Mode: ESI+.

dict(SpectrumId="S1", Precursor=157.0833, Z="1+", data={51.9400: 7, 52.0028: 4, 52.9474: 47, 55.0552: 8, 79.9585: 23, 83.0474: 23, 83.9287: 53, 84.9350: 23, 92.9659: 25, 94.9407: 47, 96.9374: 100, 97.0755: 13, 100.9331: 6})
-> Likely inorganic or metal-containing ion.

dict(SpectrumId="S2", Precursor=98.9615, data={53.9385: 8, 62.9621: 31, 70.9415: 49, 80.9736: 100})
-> Likely inorganic or metal-containing ion.

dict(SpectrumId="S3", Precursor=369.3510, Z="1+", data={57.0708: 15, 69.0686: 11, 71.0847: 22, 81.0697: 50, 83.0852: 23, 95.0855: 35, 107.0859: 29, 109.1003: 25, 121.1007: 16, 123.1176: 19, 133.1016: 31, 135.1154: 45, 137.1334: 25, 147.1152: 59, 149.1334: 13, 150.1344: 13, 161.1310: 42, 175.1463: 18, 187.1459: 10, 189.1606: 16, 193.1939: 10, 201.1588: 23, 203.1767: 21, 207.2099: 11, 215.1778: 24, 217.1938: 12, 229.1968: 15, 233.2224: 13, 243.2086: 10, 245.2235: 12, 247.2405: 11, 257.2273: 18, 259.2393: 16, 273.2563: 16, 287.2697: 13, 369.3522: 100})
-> The ion is C27H45+.

dict(SpectrumId="S4", Precursor=671.5739, Z="1+", data={67.0532: 4, 83.0861: (6, "C6H11+"), 93.0689: 4, 95.0846: (9, "C7H11+"), 107.0854: (6, "C8H11+"), 109.0987: 5, 111.1162: 4, 121.1004: 4, 123.1198: 4, 135.1165: (10, "C10H15+"), 147.1166: (7, "C11H15+"), 149.1284: 3, 153.0890: 4, 161.1302: 10, 175.1458: 10, 189.1628: (6, "C14H21+"), 203.1749: 6, 215.1812: 7, 219.2111: (5, "C16H27+"), 226.9472: 3, 233.2240: 6, 243.2080: 8, 259.2375: 7, 285.2505: 3, 287.2738: (4, "C21H35+"), 301.2130: 5, 303.2320: (9, "C20H31O2+"), 352.0543: 4, 369.3484: (100, "C27H45+"), 370.3527: 13, 385.3018: 3, 671.5753: (25, "C47H75O2+ (precursor)")})
-> Tentatively the lipid CE 20:5 (C47H74O2, [M+H]+).

dict(SpectrumId="S5", Precursor=102.1278, Z="1+", data={41.0388: (13, "C3H5+ (C3H11N lost)"), 44.0498: (18, "C2H6N+ (C4H10 lost)"), 46.0288: 7, 46.0654: (53, "C2H8N+ (C4H8 lost)"), 57.0711: 8, 58.0654: (100, "C3H8N+ (C3H8 lost)"), 72.0807: (25, "C4H10N+ (C2H6 lost)"), 74.0965: (64, "C4H12N+ (C2H4 lost)"), 102.1276: (44, "C6H16N+ (precursor)")})
-> Likely Triethylamine, CCN(CC)CC (C6H15N, [M+H]+).
Candidates for C6H15N [M+H]+, with the chance of each: Triethylamine, CCN(CC)CC, p=0.80; none of these, p=0.20

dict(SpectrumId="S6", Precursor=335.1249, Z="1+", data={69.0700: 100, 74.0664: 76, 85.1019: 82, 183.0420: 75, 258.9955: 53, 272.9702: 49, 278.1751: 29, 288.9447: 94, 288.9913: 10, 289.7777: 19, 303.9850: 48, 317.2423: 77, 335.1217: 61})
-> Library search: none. Formula: undetermined. By mass alone: 85.1019 C6H13+, 69.0700 C5H9+.

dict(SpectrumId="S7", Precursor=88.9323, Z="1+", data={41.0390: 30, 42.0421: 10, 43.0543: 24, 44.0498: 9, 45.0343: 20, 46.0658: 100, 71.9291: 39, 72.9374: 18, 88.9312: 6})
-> Probably not a sample metabolite as such: iron adduct ion, FeHO2+.

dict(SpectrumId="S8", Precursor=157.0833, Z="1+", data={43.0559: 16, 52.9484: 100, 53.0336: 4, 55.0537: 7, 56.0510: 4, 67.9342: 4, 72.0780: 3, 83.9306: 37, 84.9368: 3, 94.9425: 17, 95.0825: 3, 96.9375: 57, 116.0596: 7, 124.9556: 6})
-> Likely inorganic or metal-containing ion.

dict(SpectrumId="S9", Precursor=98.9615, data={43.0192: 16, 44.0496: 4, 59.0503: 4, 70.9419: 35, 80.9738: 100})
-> Likely inorganic or metal-containing ion.

dict(SpectrumId="S10", Precursor=100.1122, Z="1+", data={41.0383: 3, 44.0498: (99, "C2H6N+ (C4H8 lost)"), 55.0546: (57, "C4H7+ (C2H7N lost)"), 55.9351: 4, 56.0504: 16, 57.0564: 4, 58.0290: 100, 69.0335: 15, 71.9284: 6, 72.0805: (65, "C4H10N+ (C2H4 lost)"), 72.9366: 14, 82.0646: 7, 83.0851: 4, 98.0592: 5, 100.1114: (40, "C6H14N+ (precursor)")})
-> Likely formula C6H13N ([M+H]+, ion C6H14N+).
Candidates for C6H13N [M+H]+, with the chance of each: CC1CCCCN1, p=0.13; Cyclohexylamine, NC1CCCCC1, p=0.06; 2,5-dimethylpyrrolidine, CC1CCC(C)N1, p=0.03; none of these, p=0.78

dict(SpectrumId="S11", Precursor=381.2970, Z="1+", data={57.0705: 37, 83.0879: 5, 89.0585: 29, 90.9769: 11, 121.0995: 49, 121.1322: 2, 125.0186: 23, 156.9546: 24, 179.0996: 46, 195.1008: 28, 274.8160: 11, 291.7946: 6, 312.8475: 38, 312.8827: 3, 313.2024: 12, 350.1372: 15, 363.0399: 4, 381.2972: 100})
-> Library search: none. Formula: undetermined. By mass alone: 89.0585 C4H9O2+, 57.0705 C4H9+. Often a marker: 89.0585 (polyethylene glycol unit); isomers are possible.

dict(SpectrumId="S12", Precursor=102.1278, Z="1+", data={41.0391: (25, "C3H5+ (C3H11N lost)"), 44.0498: (9, "C2H6N+ (C4H10 lost)"), 46.0290: 6, 46.0655: (58, "C2H8N+ (C4H8 lost)"), 57.0710: 6, 58.0655: (91, "C3H8N+ (C3H8 lost)"), 72.0809: (24, "C4H10N+ (C2H6 lost)"), 73.9302: 6, 74.0961: (73, "C4H12N+ (C2H4 lost)"), 84.9389: 5, 102.1273: (100, "C6H16N+ (precursor)")})
-> Likely Triethylamine, CCN(CC)CC (C6H15N, [M+H]+).
Candidates for C6H15N [M+H]+, with the chance of each: Triethylamine, CCN(CC)CC, p=0.80; none of these, p=0.20

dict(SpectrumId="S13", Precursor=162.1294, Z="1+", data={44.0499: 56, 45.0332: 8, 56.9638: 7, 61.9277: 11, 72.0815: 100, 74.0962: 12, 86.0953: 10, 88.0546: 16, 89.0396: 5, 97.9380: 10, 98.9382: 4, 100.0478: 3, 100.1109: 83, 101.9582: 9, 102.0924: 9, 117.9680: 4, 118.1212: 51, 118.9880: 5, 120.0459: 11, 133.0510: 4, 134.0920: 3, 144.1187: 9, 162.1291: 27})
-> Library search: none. Formula: undetermined. By mass alone: 100.1109 C6H14N+, 86.0953 C5H12N+, 74.0962 C4H12N+, 44.0499 C2H6N+.

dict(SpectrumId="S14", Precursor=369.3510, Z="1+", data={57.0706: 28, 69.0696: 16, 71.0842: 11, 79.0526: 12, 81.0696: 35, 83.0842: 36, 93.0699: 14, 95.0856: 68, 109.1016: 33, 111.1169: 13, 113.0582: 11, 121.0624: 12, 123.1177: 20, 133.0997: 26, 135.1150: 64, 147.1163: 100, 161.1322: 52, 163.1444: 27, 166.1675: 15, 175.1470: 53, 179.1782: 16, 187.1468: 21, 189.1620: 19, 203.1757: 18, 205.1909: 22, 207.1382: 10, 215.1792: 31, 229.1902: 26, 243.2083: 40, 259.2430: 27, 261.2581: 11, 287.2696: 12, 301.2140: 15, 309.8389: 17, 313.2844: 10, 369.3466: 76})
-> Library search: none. Formula: undetermined. By mass alone: 161.1322 C12H17+, 147.1163 C11H15+, 111.1169 C8H15+, 109.1016 C8H13+, 95.0856 C7H11+, 93.0699 C7H9+, 81.0696 C6H9+, 69.0696 C5H9+, 57.0706 C4H9+.

dict(SpectrumId="S15", Precursor=419.3152, Z="1+", data={43.0540: (15, "C3H7+"), 57.0699: (92, "C4H9+"), 58.0740: 17, 64.9769: 10, 69.0683: 16, 71.0846: (100, "C5H11+"), 72.0907: 5, 83.0498: (10, "C5H7O+"), 85.1014: (83, "C6H13+"), 90.9793: 9, 97.0970: 3, 119.0068: 10, 149.0214: 92, 150.0269: 6, 239.0732: 9, 294.8319: 5, 311.8027: 7, 324.8092: 7, 368.8013: 6, 369.7968: 6, 377.3313: 5})
-> Best ion formula, uncertain: C26H43O4+. The call may need more than this one scan.

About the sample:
Species: Homo sapiens
Mass spectrometer: 6545 Q-TOF LC/MS
Dataset: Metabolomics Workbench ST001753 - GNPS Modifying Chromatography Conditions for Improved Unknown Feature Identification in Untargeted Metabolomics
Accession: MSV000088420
